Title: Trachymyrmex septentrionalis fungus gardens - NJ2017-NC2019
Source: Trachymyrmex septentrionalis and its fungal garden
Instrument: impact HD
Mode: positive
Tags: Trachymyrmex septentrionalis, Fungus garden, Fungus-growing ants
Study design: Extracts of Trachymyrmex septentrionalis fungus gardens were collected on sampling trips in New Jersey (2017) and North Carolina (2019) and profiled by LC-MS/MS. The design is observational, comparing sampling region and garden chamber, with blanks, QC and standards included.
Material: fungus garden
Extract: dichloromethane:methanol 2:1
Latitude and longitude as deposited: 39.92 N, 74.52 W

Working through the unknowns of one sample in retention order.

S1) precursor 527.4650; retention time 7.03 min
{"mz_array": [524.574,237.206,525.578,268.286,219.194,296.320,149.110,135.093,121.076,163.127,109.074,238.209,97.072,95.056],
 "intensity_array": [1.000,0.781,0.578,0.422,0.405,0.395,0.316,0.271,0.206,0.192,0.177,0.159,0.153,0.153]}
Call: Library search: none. No formula scored well. By mass alone: 121.076 C7H9N2+.

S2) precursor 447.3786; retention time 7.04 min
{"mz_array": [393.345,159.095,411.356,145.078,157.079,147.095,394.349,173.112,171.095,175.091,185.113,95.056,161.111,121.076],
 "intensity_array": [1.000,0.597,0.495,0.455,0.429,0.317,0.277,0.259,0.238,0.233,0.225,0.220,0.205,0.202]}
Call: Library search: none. No formula scored well. Mass differences fit 2 H2O to 411.356, 3 H2O to 393.345.

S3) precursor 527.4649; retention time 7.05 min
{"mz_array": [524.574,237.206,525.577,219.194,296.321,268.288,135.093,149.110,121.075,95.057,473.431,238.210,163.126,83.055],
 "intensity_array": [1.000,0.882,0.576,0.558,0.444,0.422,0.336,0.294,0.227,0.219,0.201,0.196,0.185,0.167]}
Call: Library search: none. No formula scored well. Mass differences fit 3 H2O to 473.431.

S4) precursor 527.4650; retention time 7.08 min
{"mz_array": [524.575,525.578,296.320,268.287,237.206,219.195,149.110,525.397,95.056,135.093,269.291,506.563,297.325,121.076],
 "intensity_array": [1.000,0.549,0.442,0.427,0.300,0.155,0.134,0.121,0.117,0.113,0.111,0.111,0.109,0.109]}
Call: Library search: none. No formula scored well. By mass alone: 121.076 C7H9N2+.

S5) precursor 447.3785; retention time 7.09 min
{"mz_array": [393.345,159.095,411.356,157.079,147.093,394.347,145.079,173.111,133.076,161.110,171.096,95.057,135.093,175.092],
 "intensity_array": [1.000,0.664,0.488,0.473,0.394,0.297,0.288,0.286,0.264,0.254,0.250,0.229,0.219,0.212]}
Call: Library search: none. No formula scored well. Mass differences fit 2 H2O to 411.356.

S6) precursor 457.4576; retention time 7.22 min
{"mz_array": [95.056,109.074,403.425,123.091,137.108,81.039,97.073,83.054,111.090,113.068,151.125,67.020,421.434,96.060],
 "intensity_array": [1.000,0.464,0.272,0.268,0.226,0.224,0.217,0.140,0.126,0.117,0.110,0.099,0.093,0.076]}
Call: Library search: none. No formula scored well. Mass differences fit 3 H2O to 403.425. By mass alone: 123.091 C7H11N2+.

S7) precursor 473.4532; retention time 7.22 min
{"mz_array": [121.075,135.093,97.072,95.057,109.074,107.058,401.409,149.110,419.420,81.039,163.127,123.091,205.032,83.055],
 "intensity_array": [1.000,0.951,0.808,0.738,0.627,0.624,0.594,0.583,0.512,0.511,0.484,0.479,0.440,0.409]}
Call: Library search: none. No formula scored well. Mass differences fit 3 H2O to 419.420.

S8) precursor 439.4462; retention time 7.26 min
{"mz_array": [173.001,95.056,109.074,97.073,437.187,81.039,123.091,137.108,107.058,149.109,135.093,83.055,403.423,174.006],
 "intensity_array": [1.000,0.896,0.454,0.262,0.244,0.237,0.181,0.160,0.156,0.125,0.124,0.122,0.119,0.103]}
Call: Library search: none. No formula scored well. Mass differences fit 2 H2O to 403.423. By mass alone: 137.108 C8H13N2+, 123.091 C7H11N2+.

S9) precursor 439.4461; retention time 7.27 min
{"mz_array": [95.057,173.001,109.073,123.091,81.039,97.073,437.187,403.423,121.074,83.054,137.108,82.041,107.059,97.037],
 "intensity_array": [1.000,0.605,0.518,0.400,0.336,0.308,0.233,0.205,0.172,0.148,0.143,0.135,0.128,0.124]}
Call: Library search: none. No formula scored well. Mass differences fit 2 H2O to 403.423. By mass alone: 137.108 C8H13N2+.

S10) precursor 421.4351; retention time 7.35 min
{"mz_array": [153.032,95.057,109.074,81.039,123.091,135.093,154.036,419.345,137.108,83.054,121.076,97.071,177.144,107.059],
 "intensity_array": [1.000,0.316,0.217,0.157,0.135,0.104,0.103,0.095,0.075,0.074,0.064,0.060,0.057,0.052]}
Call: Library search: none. No formula scored well. By mass alone: 123.091 C7H11N2+, 121.076 C7H9N2+.

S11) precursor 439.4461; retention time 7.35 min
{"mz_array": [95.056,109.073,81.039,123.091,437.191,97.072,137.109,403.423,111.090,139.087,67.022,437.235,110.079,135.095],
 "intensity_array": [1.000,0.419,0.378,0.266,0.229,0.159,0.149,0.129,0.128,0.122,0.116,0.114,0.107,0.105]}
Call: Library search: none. No formula scored well. Mass differences fit 2 H2O to 403.423. By mass alone: 139.087 C7H11N2O+.

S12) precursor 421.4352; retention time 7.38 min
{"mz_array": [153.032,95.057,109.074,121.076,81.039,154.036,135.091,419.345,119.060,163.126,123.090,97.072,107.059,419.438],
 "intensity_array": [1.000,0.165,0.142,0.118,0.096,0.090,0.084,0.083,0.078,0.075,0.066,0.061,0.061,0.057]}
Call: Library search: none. No formula scored well. By mass alone: 135.091 C8H11N2+, 121.076 C7H9N2+.

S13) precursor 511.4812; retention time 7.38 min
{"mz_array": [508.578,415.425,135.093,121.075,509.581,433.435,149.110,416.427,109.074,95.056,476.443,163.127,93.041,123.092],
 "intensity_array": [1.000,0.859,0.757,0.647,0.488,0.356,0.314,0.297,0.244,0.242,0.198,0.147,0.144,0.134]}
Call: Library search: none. No formula scored well. Mass differences fit H2O + NH3 to 476.443. By mass alone: 123.092 C7H11N2+.

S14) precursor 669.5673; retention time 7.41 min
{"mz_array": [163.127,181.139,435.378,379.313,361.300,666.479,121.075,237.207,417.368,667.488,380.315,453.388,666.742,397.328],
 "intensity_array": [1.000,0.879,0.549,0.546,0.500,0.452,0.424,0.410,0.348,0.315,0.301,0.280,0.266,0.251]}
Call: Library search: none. No formula scored well.

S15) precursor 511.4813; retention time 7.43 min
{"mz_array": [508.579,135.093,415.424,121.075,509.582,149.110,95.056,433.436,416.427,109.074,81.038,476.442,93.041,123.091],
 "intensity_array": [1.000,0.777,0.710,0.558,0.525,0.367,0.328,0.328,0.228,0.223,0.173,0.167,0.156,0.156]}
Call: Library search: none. No formula scored well. Mass differences fit H2O + NH3 to 476.442.

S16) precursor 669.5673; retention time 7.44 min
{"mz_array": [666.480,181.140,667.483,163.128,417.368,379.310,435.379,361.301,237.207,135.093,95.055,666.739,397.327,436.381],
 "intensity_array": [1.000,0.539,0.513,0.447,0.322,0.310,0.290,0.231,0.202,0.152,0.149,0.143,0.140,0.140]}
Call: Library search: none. No formula scored well.

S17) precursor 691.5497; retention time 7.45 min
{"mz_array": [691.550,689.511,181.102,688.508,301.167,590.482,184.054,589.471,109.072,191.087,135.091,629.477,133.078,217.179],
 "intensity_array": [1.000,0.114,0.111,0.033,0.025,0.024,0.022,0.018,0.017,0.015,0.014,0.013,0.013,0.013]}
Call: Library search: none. No formula scored well. By mass alone: 135.091 C8H11N2+.

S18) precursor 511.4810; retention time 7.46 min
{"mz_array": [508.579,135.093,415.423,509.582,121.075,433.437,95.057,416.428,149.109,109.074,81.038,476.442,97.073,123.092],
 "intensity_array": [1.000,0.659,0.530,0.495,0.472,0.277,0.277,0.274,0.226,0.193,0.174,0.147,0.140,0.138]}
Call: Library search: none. No formula scored well. Mass differences fit H2O + NH3 to 476.442. By mass alone: 123.092 C7H11N2+.

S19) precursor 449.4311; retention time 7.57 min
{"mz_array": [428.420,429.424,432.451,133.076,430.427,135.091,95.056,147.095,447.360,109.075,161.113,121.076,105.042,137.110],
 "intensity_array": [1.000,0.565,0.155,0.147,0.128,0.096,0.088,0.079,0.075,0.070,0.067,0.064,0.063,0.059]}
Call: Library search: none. No formula scored well. Mass differences fit HF to 429.424.

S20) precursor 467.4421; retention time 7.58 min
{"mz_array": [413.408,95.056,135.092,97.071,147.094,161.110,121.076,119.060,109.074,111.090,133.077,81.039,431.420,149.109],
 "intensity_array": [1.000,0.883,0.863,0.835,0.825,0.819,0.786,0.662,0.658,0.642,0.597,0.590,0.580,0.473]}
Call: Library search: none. No formula scored well. Mass differences fit 2 H2O to 431.420, 3 H2O to 413.408. By mass alone: 121.076 C7H9N2+, 119.060 C7H7N2+.

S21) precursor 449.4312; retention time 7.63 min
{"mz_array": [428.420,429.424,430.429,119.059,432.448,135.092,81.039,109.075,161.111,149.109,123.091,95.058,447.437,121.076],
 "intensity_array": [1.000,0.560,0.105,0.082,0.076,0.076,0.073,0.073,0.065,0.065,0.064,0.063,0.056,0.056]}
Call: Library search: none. No formula scored well. Mass differences fit HF to 429.424. By mass alone: 121.076 C7H9N2+.

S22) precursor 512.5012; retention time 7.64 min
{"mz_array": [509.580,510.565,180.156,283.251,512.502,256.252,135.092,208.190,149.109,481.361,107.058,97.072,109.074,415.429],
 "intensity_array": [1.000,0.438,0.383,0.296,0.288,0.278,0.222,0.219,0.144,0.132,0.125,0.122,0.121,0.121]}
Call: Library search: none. No formula scored well. By mass alone: 135.092 C8H11N2+.

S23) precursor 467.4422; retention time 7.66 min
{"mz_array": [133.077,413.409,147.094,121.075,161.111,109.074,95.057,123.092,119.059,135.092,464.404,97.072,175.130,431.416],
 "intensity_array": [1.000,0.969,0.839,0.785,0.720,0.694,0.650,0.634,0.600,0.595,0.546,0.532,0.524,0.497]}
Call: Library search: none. No formula scored well. Mass differences fit 3 H2O to 413.409. By mass alone: 135.092 C8H11N2+, 123.092 C7H11N2+.

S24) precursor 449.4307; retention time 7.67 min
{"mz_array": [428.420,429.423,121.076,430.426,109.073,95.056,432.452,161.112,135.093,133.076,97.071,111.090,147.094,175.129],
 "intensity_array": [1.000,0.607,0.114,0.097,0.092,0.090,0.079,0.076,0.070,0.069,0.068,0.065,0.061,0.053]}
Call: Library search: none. No formula scored well. Mass differences fit HF to 429.423. By mass alone: 121.076 C7H9N2+.

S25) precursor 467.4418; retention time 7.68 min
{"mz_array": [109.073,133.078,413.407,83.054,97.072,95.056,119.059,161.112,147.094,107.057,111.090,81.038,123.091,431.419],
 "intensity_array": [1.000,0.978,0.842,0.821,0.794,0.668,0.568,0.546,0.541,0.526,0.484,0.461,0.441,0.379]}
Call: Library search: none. No formula scored well. Mass differences fit 2 H2O to 431.419.

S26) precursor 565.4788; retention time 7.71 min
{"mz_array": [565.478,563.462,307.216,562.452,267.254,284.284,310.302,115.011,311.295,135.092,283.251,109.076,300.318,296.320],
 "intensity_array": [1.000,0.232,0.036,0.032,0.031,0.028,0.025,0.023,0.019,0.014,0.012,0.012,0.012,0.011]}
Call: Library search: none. No formula scored well. By mass alone: 135.092 C8H11N2+, 109.076 C6H9N2+.

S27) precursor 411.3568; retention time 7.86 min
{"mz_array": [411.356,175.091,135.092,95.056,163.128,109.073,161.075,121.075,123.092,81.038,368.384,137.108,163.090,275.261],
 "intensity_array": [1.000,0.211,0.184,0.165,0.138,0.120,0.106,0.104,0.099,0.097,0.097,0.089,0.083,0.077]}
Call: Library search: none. No formula scored well. By mass alone: 137.108 C8H13N2+, 135.092 C8H11N2+, 123.092 C7H11N2+.

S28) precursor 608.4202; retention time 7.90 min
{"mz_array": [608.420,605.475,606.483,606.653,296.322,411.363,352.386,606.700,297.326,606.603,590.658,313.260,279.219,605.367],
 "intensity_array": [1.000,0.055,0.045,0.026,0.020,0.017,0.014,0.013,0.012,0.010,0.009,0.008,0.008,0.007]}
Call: Tentative composition C36H60NNaO3P+. Another ion of the same compound would help confirm this.

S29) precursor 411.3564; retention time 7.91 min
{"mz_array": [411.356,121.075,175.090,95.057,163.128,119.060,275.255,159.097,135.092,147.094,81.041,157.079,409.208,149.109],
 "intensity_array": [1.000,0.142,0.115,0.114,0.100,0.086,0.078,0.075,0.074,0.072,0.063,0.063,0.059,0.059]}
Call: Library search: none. No formula scored well. By mass alone: 135.092 C8H11N2+.
